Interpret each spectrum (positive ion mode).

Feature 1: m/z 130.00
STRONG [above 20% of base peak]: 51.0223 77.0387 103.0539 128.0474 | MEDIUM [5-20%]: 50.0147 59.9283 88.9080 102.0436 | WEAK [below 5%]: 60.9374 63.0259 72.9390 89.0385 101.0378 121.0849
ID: Reads as inorganic or metal-containing ion. This scan alone may not settle the call. Estimated probability 0.78. Elutes at 7.4 min.

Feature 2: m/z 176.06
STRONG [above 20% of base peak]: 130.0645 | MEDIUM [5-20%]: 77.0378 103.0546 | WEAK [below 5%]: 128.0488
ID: Reads as inorganic or metal-containing ion. This scan alone may not settle the call. Estimated probability 0.78. Elutes at 7.4 min.

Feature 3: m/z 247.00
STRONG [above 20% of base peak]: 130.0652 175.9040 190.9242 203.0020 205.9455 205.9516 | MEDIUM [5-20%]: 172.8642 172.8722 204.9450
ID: Reads as inorganic or metal-containing ion. This scan alone may not settle the call. Estimated probability 0.78. Elutes at 7.4 min.

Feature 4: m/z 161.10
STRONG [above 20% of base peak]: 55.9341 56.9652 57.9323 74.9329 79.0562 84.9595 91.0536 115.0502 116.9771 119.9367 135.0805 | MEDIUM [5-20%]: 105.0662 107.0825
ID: Reads as inorganic or metal-containing ion. This scan alone may not settle the call. Estimated probability 0.78. Elutes at 7.4 min.

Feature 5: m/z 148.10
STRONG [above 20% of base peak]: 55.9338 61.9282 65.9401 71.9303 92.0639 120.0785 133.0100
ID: Reads as inorganic or metal-containing ion. This scan alone may not settle the call. Estimated probability 0.78. Elutes at 7.4 min.

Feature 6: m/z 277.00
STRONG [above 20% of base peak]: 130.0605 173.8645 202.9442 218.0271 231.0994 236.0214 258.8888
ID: Reads as inorganic or metal-containing ion. This scan alone may not settle the call. Estimated probability 0.78. Elutes at 7.4 min.

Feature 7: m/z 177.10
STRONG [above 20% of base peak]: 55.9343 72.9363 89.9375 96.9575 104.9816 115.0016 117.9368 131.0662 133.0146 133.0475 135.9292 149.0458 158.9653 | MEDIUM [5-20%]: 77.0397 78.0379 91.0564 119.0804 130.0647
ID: No formula scored well. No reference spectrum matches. Elutes at 7.4 min.

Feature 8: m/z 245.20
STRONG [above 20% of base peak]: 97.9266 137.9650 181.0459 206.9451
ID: Reads as inorganic or metal-containing ion. This scan alone may not settle the call. Estimated probability 0.78. Elutes at 7.4 min.

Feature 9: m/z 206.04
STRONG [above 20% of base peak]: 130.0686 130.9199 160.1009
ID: Reads as inorganic or metal-containing ion. This scan alone may not settle the call. Estimated probability 0.78. Elutes at 7.4 min.

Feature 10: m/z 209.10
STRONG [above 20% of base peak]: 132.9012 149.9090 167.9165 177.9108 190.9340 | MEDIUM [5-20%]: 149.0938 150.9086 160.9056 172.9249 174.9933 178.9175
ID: Reads as inorganic or metal-containing ion. Estimated probability 0.80. Elutes at 7.4 min.

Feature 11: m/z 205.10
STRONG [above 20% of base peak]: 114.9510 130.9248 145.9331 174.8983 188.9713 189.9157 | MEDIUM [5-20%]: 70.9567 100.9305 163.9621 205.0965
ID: Reads as inorganic or metal-containing ion. This scan alone may not settle the call. Estimated probability 0.78. Elutes at 7.4 min.

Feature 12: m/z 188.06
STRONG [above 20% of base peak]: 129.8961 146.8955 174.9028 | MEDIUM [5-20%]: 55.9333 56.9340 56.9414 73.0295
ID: Reads as inorganic or metal-containing ion. Estimated probability 0.80. Elutes at 7.4 min.

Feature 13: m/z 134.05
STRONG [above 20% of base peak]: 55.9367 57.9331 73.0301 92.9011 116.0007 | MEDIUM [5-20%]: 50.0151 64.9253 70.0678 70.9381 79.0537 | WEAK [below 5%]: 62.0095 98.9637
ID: Reads as inorganic or metal-containing ion. This scan alone may not settle the call. Estimated probability 0.78. Elutes at 7.4 min.

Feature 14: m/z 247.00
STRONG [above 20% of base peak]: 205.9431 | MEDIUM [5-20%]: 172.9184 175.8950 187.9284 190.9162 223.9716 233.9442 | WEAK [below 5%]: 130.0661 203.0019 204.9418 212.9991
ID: Reads as inorganic or metal-containing ion. Estimated probability 0.80. Elutes at 7.4 min.

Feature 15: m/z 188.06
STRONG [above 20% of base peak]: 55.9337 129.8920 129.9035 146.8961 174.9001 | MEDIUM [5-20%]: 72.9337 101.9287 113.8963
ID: Reads as inorganic or metal-containing ion. Estimated probability 0.80. Elutes at 7.4 min.

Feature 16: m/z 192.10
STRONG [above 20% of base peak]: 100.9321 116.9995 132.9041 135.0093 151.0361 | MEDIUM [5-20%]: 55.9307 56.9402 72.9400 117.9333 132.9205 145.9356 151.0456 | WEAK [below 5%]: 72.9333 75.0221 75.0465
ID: Reads as inorganic or metal-containing ion. This scan alone may not settle the call. Estimated probability 0.78. Elutes at 7.4 min.

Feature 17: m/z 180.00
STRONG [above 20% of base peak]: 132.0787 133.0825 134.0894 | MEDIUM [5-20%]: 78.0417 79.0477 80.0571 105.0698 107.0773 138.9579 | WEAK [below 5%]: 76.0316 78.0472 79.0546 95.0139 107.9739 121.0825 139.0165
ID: Reads as inorganic or metal-containing ion. This scan alone may not settle the call. Estimated probability 0.78. Elutes at 7.4 min.

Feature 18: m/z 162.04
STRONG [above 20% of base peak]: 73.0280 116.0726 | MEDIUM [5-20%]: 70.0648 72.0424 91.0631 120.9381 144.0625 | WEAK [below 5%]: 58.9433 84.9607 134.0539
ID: No formula scored well. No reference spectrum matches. Elutes at 7.4 min.

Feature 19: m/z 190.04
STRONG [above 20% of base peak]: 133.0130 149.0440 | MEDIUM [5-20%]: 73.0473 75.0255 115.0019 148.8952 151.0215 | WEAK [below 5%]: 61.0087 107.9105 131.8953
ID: Reads as inorganic or metal-containing ion. This scan alone may not settle the call. Estimated probability 0.78. Elutes at 7.4 min.

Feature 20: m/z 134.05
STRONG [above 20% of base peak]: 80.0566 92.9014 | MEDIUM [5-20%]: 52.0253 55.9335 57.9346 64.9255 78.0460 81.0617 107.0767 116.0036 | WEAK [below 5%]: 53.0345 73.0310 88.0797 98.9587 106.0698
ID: Reads as inorganic or metal-containing ion. This scan alone may not settle the call. Estimated probability 0.78. Elutes at 7.4 min.

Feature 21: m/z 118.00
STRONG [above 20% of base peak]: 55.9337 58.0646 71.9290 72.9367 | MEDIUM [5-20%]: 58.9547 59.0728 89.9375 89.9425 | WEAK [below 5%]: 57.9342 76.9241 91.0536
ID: Reads as inorganic or metal-containing ion. Estimated probability 0.80. Elutes at 7.4 min.

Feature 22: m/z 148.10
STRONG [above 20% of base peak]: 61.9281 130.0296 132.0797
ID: Reads as inorganic or metal-containing ion. This scan alone may not settle the call. Estimated probability 0.78. Elutes at 7.4 min.

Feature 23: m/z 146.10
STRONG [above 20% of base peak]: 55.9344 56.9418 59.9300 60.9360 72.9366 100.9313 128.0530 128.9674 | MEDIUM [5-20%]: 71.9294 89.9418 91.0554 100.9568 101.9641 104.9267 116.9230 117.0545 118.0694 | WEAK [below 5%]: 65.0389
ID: Reads as inorganic or metal-containing ion. Estimated probability 0.80. Elutes at 7.4 min.

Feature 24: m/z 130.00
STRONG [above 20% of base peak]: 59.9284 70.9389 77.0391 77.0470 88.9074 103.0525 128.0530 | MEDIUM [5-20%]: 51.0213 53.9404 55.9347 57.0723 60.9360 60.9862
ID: Reads as inorganic or metal-containing ion. Estimated probability 0.80. Elutes at 7.4 min.

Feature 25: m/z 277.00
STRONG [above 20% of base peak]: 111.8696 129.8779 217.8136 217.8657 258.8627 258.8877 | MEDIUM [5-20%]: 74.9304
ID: Reads as inorganic or metal-containing ion. This scan alone may not settle the call. Estimated probability 0.78. Elutes at 7.4 min.

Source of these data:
Acquired on: ABI Sciex 5600 TripleTOF
Run type: standard
Run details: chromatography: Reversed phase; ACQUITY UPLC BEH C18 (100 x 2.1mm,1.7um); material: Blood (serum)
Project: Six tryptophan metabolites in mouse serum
